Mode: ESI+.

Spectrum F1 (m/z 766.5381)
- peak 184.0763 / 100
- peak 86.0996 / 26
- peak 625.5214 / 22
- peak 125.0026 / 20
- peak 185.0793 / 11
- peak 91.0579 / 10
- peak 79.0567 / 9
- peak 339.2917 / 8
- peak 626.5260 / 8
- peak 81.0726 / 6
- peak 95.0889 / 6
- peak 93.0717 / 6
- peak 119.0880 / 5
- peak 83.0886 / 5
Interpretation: Ion formula C43H77NO8P+; adduct and structure open. Likely class: Glycerophospholipids. This scan alone may not settle the call. Estimated probability 0.97. Eluted at 330 s.
Peak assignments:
  184.0763 = C12H10NO+
  339.2917 = C21H39O3+
  625.5214 = C41H69O4+ (loss of C2H8NO4P)

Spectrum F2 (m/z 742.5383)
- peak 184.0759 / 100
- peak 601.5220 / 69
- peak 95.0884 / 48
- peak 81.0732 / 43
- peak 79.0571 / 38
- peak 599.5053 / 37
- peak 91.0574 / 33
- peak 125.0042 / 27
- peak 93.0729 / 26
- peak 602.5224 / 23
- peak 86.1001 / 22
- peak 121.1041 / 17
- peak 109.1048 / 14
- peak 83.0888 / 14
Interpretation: Ion formula C41H77NO8P+; adduct and structure open. This scan alone may not settle the call. Some main peaks are unassigned, so the spectrum may be mixed. Eluted at 333 s.

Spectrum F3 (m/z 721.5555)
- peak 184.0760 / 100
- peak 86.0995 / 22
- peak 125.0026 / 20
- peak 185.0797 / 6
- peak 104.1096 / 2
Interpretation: A weak lead: PC 31:0, C39H78NO8P, [M+H]+. The selected precursor is its M+1 isotope peak. Estimated probability 0.63. Eluted at 335 s.

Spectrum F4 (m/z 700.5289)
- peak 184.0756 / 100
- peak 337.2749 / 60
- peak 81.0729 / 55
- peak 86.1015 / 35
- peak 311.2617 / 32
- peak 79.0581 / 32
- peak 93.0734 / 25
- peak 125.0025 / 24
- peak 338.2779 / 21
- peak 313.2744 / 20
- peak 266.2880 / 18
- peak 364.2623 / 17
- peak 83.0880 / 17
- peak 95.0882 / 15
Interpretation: Ion formula C39H75NO7P+; adduct and structure open. Eluted at 346 s.

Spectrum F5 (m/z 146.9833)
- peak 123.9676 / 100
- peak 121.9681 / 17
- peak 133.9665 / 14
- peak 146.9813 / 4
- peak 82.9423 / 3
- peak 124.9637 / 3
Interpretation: Likely inorganic or metal-containing ion. Estimated probability 0.80. Eluted at 336 s.

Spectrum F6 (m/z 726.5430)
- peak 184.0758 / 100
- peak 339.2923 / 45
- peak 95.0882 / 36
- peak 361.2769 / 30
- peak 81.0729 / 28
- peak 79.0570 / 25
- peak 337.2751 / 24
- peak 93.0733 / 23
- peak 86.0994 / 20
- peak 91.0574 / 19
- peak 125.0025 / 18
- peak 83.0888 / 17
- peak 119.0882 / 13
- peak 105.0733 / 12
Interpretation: Tentative composition C41H77NO7P+. Eluted at 355 s.

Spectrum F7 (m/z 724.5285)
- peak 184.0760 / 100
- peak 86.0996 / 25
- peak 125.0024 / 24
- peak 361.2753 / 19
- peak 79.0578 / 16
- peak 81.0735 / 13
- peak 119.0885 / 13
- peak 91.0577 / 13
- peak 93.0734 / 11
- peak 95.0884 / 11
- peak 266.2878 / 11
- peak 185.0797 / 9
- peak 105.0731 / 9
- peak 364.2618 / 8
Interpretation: Ion formula C41H75NO7P+; adduct and structure open. Likely class: Glycerophospholipids. This scan alone may not settle the call. Estimated probability 0.97. Eluted at 339 s.
Peak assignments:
  184.0760 = C12H10NO+
  361.2753 = C23H37O3+

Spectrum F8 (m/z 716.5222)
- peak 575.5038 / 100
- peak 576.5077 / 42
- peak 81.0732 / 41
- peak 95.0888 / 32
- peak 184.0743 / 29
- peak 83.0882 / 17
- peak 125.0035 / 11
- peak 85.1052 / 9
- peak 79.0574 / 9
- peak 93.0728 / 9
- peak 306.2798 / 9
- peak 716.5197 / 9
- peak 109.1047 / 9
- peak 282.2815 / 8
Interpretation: Tentative composition C39H75NO8P+. Likely class: Glycerophospholipids. This scan alone may not settle the call. Estimated probability 0.86. Eluted at 329 s.
Peak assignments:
  184.0743 = C5H15NO4P+
  282.2815 = C18H36NO+
  306.2798 = C20H36NO+
  575.5038 = C37H67O4+ (loss of C2H8NO4P)
  716.5197 = C39H75NO8P+ (precursor)

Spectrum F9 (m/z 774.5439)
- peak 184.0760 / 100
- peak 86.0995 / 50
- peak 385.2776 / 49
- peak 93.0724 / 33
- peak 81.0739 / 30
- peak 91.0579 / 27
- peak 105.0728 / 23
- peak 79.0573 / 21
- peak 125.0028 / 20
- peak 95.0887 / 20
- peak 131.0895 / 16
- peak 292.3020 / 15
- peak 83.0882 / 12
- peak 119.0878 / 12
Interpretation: Ion formula C45H77NO7P+; adduct and structure open. Some main peaks are unassigned, so the spectrum may be mixed. Eluted at 336 s.

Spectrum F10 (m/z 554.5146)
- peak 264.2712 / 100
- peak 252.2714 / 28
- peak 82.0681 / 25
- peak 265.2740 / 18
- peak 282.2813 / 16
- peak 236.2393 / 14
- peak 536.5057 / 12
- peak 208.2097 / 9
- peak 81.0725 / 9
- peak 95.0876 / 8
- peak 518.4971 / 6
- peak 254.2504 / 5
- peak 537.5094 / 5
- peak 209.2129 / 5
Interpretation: Ion formula C34H68NO4+; adduct and structure open. Eluted at 349 s.

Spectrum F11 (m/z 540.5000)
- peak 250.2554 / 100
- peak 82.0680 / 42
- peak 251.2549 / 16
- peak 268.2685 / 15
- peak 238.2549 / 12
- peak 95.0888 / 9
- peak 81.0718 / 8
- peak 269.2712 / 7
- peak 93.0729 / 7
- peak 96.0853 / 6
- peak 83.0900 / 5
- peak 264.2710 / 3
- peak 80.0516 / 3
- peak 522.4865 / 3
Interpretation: Ion formula C33H66NO4+; adduct and structure open. This scan alone may not settle the call. Some main peaks are unassigned, so the spectrum may be mixed. Eluted at 326 s.

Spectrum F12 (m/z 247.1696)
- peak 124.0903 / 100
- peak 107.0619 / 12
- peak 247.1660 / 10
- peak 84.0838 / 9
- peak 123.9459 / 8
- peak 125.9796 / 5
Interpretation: Tentative composition C16H23O2+. Some main peaks are unassigned, so the spectrum may be mixed. Eluted at 346 s.

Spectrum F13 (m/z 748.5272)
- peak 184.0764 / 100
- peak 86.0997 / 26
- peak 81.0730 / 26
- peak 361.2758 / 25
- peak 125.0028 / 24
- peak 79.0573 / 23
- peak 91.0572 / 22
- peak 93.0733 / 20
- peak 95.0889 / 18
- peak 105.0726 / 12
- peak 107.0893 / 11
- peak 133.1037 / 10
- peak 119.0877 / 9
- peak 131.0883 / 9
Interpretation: Ion formula C43H75NO7P+; adduct and structure open. Some main peaks are unassigned, so the spectrum may be mixed. Eluted at 323 s.

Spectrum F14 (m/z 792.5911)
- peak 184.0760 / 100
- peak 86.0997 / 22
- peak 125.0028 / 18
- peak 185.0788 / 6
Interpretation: Probably PC O-38:6, C46H82NO7P, as [M+H]+. Estimated probability 0.90. Eluted at 342 s.
Peak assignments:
  184.0760 = C12H10NO+

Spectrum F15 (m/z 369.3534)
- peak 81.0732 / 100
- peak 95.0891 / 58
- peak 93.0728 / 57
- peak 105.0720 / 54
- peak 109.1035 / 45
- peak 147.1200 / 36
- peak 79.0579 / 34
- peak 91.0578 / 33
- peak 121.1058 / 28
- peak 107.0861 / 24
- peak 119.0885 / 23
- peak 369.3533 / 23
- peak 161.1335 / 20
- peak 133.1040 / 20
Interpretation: Tentative composition C27H45+. This scan alone may not settle the call. Some main peaks are unassigned, so the spectrum may be mixed. Eluted at 325 s.

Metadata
Organism: Mus musculus
Acquired on: maXis
Material: ear tissue
Study: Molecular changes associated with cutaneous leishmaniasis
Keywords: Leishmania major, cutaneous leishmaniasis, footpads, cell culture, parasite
